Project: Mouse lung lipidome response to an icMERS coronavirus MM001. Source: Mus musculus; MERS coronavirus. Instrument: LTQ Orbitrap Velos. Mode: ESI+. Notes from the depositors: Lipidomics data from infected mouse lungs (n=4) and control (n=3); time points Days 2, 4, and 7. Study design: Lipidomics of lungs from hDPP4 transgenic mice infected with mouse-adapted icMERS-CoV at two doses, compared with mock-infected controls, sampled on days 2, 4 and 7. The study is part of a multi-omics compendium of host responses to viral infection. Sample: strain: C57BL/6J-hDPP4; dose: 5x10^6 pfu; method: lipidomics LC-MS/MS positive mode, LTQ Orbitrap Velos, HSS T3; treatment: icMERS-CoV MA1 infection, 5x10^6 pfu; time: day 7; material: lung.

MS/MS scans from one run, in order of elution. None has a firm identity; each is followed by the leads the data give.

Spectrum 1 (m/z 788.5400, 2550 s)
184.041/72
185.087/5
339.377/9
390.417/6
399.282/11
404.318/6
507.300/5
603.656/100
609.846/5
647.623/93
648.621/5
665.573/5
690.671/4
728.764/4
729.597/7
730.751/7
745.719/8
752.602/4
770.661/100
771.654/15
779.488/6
Tentative composition C42H79NO10P+. Much of the strong signal is not assigned to this ion.

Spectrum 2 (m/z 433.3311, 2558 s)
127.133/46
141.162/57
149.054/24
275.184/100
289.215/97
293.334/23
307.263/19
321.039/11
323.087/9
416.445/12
Tentative composition C27H45O4+. Much of the strong signal is not assigned to this ion.

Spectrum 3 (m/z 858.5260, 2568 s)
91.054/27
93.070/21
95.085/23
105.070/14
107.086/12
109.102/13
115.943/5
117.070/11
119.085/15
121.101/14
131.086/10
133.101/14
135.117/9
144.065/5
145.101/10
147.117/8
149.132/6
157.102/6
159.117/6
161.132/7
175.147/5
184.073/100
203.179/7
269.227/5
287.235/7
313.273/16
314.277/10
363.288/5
Ion C48H77NO10P+, likely [M+H]+ of C48H76NO10P; structure open.
Fragment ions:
363.288: C23H39O3+
313.273: C19H37O3+
287.235: C20H31O+
269.227: C20H29+
203.179: C15H23+
184.073: C5H15NO4P+
175.147: C13H19+
161.132: C12H17+
159.117: C12H15+
157.102: C12H13+
149.132: C11H17+
147.117: C11H15+
145.101: C11H13+
144.065: C6H10NO3+
135.117: C10H15+
133.101: C10H13+
131.086: C10H11+
121.101: C9H13+
119.085: C9H11+
117.070: C9H9+
109.102: C8H13+
107.086: C8H11+
105.070: C8H9+
95.085: C7H11+
93.070: C7H9+
91.054: C7H7+
